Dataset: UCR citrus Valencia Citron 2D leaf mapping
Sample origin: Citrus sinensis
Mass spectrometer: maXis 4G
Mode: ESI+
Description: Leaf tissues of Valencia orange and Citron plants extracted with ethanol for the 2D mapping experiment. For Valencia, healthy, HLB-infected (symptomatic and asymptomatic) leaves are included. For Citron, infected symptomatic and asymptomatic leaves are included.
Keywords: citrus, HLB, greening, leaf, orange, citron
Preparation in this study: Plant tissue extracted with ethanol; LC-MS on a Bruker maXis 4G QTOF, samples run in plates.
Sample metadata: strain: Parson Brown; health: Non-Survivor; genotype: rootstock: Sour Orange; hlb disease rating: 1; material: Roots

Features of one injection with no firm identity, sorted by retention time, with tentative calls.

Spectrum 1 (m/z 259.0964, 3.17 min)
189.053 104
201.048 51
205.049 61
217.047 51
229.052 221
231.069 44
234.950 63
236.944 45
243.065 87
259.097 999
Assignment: Composition C15H15O4+; not identified further.

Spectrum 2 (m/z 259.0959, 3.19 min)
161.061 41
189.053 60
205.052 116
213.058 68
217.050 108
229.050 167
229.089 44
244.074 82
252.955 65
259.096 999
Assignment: Ion C15H15O4+, likely [M+H]+ of C15H14O4; structure open.

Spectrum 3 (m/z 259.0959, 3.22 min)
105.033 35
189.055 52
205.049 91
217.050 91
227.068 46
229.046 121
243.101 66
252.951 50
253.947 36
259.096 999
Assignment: Ion C15H15O4+, likely [M+H]+ of C15H14O4; structure open.

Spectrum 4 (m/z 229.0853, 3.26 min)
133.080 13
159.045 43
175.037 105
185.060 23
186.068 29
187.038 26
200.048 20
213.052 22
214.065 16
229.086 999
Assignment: Composition C14H13O3+; not identified further.

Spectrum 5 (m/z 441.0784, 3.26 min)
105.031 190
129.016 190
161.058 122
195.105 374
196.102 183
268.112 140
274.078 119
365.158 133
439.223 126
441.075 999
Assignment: Composition C20H18NaO10+; not identified further. Another ion of the same compound would help confirm this. Some main peaks are unassigned, so the spectrum may be mixed.

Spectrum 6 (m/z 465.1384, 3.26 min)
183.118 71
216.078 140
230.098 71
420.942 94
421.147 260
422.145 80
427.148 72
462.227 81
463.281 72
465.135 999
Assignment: Tentative composition C20H26NaO11+. A better scan would help confirm this.

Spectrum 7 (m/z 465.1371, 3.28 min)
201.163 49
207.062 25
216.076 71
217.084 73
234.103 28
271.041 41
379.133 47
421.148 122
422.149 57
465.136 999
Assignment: Tentative composition C20H26NaO11+.
Peak assignments: 465.136 = precursor; 421.148 = C19H26NaO9+ (loss of CO2); 379.133 = C17H24NaO8+ (loss of C3H2O3); 271.041 = C9H12NaO8+; 207.062 = C9H12NaO4+; 201.163 = C15H21+

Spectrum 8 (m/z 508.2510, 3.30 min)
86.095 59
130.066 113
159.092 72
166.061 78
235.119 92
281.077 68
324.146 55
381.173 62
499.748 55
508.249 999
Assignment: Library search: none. Formula: undetermined. Small ions: 130.066 C9H8N+, 86.095 C5H12N+. Commonly read as 130.066 (indole methylene), 86.095 (leucine or isoleucine immonium), though other structures fit.

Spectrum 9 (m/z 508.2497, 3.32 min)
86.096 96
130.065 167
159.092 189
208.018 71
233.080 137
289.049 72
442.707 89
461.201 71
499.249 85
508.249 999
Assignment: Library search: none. Formula: undetermined. Small ions: 130.065 C9H8N+, 86.096 C5H12N+. Commonly read as 130.065 (indole methylene), 86.096 (leucine or isoleucine immonium), though other structures fit.

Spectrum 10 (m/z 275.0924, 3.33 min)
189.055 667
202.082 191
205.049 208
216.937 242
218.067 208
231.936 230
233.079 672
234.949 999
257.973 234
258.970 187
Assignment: Tentative composition C15H15O5+. A better scan would help confirm this. Some main peaks are unassigned, so the spectrum may be mixed.

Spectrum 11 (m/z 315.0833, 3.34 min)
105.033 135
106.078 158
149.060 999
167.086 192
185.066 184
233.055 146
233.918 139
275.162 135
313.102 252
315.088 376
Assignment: Tentative composition C15H16NaO6+. A better scan would help confirm this.

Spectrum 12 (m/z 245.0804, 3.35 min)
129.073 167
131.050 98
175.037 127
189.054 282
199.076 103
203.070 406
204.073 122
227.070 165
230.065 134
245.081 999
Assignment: Tentative composition C14H13O4+.

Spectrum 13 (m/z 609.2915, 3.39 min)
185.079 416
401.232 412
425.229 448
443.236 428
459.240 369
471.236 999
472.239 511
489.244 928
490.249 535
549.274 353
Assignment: Tentative composition C31H45O12+. A better scan would help confirm this.

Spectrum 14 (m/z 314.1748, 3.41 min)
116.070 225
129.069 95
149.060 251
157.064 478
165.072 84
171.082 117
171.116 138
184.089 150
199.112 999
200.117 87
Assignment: Tentative composition C19H24NO3+.
Peak assignments: 199.112 = C14H15O+; 171.116 = C13H15+; 171.082 = C12H11O+; 157.064 = C11H9O+; 149.060 = C9H9O2+; 129.069 = C10H9+; 116.070 = C5H10NO2+

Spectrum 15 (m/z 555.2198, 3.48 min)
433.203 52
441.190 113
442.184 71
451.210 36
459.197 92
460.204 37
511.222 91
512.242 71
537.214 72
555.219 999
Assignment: Tentative composition C28H36NaO10+.

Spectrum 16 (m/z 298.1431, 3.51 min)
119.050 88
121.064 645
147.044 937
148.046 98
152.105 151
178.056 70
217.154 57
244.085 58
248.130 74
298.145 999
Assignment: Composition C18H20NO3+; not identified further. A better scan would help confirm this.
Peak assignments: 298.145 = precursor; 248.130 = C14H18NO3+ (loss of C4H2); 147.044 = C9H7O2+; 121.064 = C8H9O+; 119.050 = C8H7O+

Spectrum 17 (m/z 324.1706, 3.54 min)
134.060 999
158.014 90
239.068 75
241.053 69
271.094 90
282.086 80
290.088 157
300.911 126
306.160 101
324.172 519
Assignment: Ion C19H22N3O2+, likely [M+H]+ of C19H21N3O2; structure open.
Peak assignments: 324.172 = precursor; 306.160 = C19H20N3O+ (loss of H2O); 134.060 = C8H8NO+

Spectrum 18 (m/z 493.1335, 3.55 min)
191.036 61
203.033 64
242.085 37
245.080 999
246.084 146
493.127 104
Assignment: Tentative composition C23H25O12+.
Peak assignments: 493.127 = precursor; 245.080 = C14H13O4+; 203.033 = C11H7O4+

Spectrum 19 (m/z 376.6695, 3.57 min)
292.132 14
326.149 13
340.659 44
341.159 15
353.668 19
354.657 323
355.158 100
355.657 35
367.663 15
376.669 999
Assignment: Reads as inorganic or metal-containing ion. A better scan would help confirm this.

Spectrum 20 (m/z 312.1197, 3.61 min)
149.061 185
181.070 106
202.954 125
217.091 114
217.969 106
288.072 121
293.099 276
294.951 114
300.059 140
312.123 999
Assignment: Composition C16H19NNaO4+; not identified further. Another ion of the same compound would help confirm this.

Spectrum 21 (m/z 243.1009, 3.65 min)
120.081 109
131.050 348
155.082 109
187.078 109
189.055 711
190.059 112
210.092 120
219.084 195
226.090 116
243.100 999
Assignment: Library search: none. Formula: undetermined. Small ions: 120.081 C8H10N+. Commonly read as 120.081 (phenylalanine immonium), though other structures fit.

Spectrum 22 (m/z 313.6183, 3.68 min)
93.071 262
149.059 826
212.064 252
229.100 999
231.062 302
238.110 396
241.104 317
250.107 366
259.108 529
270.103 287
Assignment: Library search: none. Formula: undetermined. Small ions: 93.071 C7H9+.

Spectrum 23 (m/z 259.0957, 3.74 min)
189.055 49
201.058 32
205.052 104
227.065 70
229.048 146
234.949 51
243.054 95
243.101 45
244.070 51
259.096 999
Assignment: Tentative composition C15H15O4+.

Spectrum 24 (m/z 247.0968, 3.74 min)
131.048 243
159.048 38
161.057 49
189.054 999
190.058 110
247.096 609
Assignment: [M+H]+ of C14H14O4; a weak lead is 7-methoxy-8-(3-oxobutyl)chromen-2-one, COc1ccc2ccc(=O)oc2c1CCC(C)=O or something close to it. Likely class: Coumarins and derivatives.
Ranked candidates for C14H14O4 [M+H]+: 7-methoxy-8-(3-oxobutyl)chromen-2-one, COc1ccc2ccc(=O)oc2c1CCC(C)=O, p=0.42; something else, p=0.58
Peak assignments: 247.096 = precursor; 189.054 = C11H9O3+ (loss of C3H6O); 131.048 = C9H7O+

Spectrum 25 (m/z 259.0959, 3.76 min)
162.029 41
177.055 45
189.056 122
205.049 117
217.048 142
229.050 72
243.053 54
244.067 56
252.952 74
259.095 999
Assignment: Ion C15H15O4+, likely [M+H]+ of C15H14O4; structure open.

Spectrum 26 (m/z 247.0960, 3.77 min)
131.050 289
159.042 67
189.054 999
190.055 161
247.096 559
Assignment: [M+H]+ of C14H14O4; a weak lead is 7-methoxy-8-(3-oxobutyl)chromen-2-one, COc1ccc2ccc(=O)oc2c1CCC(C)=O or something close to it. Likely class: Coumarins and derivatives.
Ranked candidates for C14H14O4 [M+H]+: 7-methoxy-8-(3-oxobutyl)chromen-2-one, COc1ccc2ccc(=O)oc2c1CCC(C)=O, p=0.42; something else, p=0.58
Peak assignments: 247.096 = precursor; 189.054 = C11H9O3+ (loss of C3H6O); 131.050 = C9H7O+

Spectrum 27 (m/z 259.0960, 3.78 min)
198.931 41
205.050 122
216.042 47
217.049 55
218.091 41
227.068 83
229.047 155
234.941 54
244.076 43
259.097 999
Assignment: Tentative composition C15H15O4+.

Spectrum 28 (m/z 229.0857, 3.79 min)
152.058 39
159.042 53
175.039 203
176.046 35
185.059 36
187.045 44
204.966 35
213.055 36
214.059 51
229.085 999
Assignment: Composition C14H13O3+; not identified further.

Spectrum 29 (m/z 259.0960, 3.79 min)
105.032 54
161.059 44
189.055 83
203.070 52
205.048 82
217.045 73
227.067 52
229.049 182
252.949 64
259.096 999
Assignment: Composition C15H15O4+; not identified further.

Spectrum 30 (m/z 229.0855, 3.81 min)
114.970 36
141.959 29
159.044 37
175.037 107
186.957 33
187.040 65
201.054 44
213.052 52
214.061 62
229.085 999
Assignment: Composition C14H13O3+; not identified further.

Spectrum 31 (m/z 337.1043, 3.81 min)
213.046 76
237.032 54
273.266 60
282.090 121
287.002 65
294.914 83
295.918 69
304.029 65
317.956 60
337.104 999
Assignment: Tentative composition C20H17O5+. A better scan would help confirm this.

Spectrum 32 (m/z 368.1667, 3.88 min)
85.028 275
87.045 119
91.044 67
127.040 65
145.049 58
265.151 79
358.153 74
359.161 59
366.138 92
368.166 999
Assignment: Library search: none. Formula: undetermined. Small ions: 87.045 C4H7O2+.

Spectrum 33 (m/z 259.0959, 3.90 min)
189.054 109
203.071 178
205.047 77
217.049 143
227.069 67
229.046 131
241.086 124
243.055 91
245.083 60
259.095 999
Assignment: Ion C15H15O4+, likely [M+H]+ of C15H14O4; structure open.

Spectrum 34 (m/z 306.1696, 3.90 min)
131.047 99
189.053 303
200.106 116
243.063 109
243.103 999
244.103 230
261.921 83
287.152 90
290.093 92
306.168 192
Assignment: Tentative composition C17H24NO4+.
Peak assignments: 306.168 = precursor; 243.103 = C15H15O3+ (loss of C2H9NO); 200.106 = C13H14NO+; 189.053 = C11H9O3+
